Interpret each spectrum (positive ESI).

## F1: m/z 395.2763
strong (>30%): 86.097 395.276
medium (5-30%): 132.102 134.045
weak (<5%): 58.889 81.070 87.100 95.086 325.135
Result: Low-mass fragments fit 132.102 C6H14NO2+, 95.086 C7H11+, 86.097 C5H12N+, 81.070 C6H9+. Commonly read as 86.097 (leucine or isoleucine immonium), though other structures fit. RT 402 s.

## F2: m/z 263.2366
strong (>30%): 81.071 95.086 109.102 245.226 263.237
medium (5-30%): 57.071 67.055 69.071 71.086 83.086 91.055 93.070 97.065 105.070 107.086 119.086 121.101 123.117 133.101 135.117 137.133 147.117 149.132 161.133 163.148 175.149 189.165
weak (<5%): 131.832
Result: Composition C18H31O+; not identified further. Confidence 1.00. RT 385 s.
Annotated peaks: 57.071: C4H9+; 67.055: C5H7+; 69.071: C5H9+; 71.086: C5H11+; 81.071: C6H9+; 83.086: C6H11+; 91.055: C7H7+; 93.070: C7H9+; 95.086: C7H11+; 97.065: C6H9O+; 105.070: C8H9+; 107.086: C8H11+; 109.102: C8H13+; 119.086: C9H11+; 121.101: C9H13+; 123.117: C9H15+; 133.101: C10H13+; 135.117: C10H15+; 137.133: C10H17+; 147.117: C11H15+; 149.132: C11H17+; 161.133: C12H17+; 163.148: C12H19+; 175.149: C13H19+; 189.165: C14H21+; 245.226: C18H29+; 263.237: precursor

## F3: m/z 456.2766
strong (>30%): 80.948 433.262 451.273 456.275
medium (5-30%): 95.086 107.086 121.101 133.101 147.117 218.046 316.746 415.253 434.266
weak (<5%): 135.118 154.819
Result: Composition C22H43NNaO5S+; not identified further. This ion alone may not settle the call. Much of the strong signal is not assigned to this ion. RT 405 s.

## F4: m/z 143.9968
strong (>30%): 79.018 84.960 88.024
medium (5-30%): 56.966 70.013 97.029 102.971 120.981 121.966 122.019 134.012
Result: Low-mass fragments fit 97.029 C5H5O2+, 79.018 C5H3O+. RT 383 s.

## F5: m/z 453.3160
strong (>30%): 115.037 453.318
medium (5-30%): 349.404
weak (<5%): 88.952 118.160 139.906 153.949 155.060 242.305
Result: Likely formula C24H46O6 ([M+Na]+, ion C24H46NaO6+). A better scan would help confirm this. Confidence 0.88. RT 394 s.
Annotated peaks: 115.037: C3H8NaO3+; 453.318: precursor

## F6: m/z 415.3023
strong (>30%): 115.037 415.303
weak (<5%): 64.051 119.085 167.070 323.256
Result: Low-mass fragments fit 119.085 C9H11+. RT 381 s.

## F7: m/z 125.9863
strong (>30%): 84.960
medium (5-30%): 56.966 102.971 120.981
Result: Likely calcium adduct ion: CaC3H4NO2+. Confidence 0.65. RT 400 s.

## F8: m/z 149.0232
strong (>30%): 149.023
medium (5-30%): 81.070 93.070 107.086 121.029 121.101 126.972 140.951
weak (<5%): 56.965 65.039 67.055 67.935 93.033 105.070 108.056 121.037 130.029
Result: Best ion formula, uncertain: C8H5O3+. RT 401 s.

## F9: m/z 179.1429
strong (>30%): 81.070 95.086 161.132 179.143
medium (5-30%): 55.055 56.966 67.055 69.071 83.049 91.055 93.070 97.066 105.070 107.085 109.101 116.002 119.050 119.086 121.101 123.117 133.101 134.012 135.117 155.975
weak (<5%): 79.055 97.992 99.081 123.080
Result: Likely formula C12H18O ([M+H]+, ion C12H19O+). Confidence 0.70. RT 389 s.
Annotated peaks: 55.055: C4H7+; 67.055: C5H7+; 69.071: C5H9+; 79.055: C6H7+; 81.070: C6H9+; 83.049: C5H7O+; 91.055: C7H7+; 93.070: C7H9+; 95.086: C7H11+; 97.066: C6H9O+; 99.081: C6H11O+; 105.070: C8H9+; 107.085: C8H11+; 109.101: C8H13+; 119.086: C9H11+; 121.101: C9H13+; 123.080: C8H11O+; 123.117: C9H15+; 133.101: C10H13+; 135.117: C10H15+; 161.132: C12H17+; 179.143: precursor

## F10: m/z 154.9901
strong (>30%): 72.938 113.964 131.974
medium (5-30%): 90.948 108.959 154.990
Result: Likely inorganic or metal-containing ion. Confidence 0.80. RT 388 s.

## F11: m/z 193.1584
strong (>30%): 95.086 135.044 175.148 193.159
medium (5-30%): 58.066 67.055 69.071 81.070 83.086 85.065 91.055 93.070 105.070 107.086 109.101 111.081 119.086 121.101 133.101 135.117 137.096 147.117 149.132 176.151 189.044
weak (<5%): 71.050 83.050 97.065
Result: Likely formula C13H20O ([M+H]+, ion C13H21O+). Confidence 0.80. RT 390 s.
Annotated peaks: 67.055: C5H7+; 69.071: C5H9+; 71.050: C4H7O+; 81.070: C6H9+; 83.050: C5H7O+; 83.086: C6H11+; 85.065: C5H9O+; 91.055: C7H7+; 93.070: C7H9+; 95.086: C7H11+; 97.065: C6H9O+; 105.070: C8H9+; 107.086: C8H11+; 109.101: C8H13+; 111.081: C7H11O+; 119.086: C9H11+; 121.101: C9H13+; 133.101: C10H13+; 135.117: C10H15+; 137.096: C9H13O+; 147.117: C11H15+; 149.132: C11H17+; 175.148: C13H19+; 193.159: precursor

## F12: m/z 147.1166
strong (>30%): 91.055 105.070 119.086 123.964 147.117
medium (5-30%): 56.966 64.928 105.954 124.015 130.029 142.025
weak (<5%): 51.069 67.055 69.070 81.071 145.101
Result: Best ion formula, uncertain: C11H15+. Confidence 0.89. RT 389 s.
Annotated peaks: 67.055: C5H7+; 69.070: C5H9+; 81.071: C6H9+; 91.055: C7H7+; 105.070: C8H9+; 119.086: C9H11+; 147.117: precursor

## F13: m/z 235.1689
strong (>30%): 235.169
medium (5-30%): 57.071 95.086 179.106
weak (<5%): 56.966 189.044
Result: [M+H]+ of C15H22O2, probably 3,5-Ditert-butyl-4-hydroxybenzaldehyde, CC(C)(C)c1cc(C=O)cc(C(C)(C)C)c1O. Confidence 0.86. RT 381 s.
Candidates for C15H22O2 [M+H]+, with the chance of each: 86% 3,5-Ditert-butyl-4-hydroxybenzaldehyde, CC(C)(C)c1cc(C=O)cc(C(C)(C)C)c1O; 6% 3,5-Di-tert-butylsalicylaldehyde, CC(C)(C)c1cc(C=O)c(O)c(C(C)(C)C)c1; 8% not listed
Annotated peaks: 57.071: C4H9+ from *C(C)(C)C; 95.086: C7H11+; 179.106: C11H15O2+ from *c1cc(C=O)cc(C(C)(C)C)c1O; 235.169: precursor

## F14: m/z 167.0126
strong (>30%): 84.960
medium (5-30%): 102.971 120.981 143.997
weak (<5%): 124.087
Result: Likely inorganic or metal-containing ion. Confidence 0.80. RT 384 s.

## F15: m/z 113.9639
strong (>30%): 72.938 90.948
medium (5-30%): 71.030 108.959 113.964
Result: Likely iron adduct ion: FeC2H4NO+. Confidence 0.97. RT 375 s.

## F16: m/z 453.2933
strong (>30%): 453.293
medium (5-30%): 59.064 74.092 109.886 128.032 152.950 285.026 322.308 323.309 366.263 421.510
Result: Best ion formula, uncertain: C22H42N2NaO6+. Confidence 0.66. RT 377 s.
Annotated peaks: 128.032: C3H7NNaO3+; 322.308: C19H41NNaO+; 366.263: C19H37NNaO4+; 453.293: precursor

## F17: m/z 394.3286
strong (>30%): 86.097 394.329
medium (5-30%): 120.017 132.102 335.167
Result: Best ion formula, uncertain: C22H45NNaO3+. This ion alone may not settle the call. Confidence 0.67. RT 397 s.
Annotated peaks: 86.097: C5H12N+; 132.102: C6H14NO2+; 394.329: precursor

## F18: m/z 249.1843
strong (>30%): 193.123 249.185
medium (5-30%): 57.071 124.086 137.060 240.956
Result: [M+H]+ of C16H24O2, probably 3',5'-Bis(tert-butyl)-4'-hydroxyacetophenone, CC(=O)c1cc(C(C)(C)C)c(O)c(C(C)(C)C)c1. Confidence 0.75. RT 380 s.
Candidates for C16H24O2 [M+H]+, with the chance of each: 75% 3',5'-Bis(tert-butyl)-4'-hydroxyacetophenone, CC(=O)c1cc(C(C)(C)C)c(O)c(C(C)(C)C)c1; 3% 1-(3,5-ditert-butyl-2-hydroxyphenyl)ethanone, CC(=O)c1cc(C(C)(C)C)cc(C(C)(C)C)c1O; 3% 7-tert-butyl-2,2,8-trimethyl-3,4-dihydrochromen-6-ol, Cc1c2c(cc(O)c1C(C)(C)C)CCC(C)(C)O2; 19% not listed
Annotated peaks: 57.071: C4H9+ from *C(C)(C)C; 137.060: C8H9O2+; 193.123: C12H17O2+ from *c1cc(C(C)=O)cc(C(C)(C)C)c1O; 249.185: precursor

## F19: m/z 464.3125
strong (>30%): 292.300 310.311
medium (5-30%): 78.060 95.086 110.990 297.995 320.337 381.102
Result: Probably LPE O-18:2, C23H46NO6P, as [M+H]+. Confidence 0.72. RT 392 s.
Annotated peaks: 95.086: C7H11+; 292.300: C20H38N+; 310.311: C20H40NO+

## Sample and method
Sample origin: Rattus norvegicus
MS platform: Q Exactive
Study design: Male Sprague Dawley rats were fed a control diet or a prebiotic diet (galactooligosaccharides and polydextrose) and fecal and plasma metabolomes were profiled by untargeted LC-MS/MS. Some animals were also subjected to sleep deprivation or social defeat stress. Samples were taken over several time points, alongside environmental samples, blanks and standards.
Treatment: control diet
Material: feces
Time: time point 1
Extract: methanol-water methanol-water (1:1)
Method: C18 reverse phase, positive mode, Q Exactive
Latitude and longitude as deposited: 42.06 N, 87.67 W
Strain: Sprague Dawley
Project: ONR Primary - Stool and Plasma
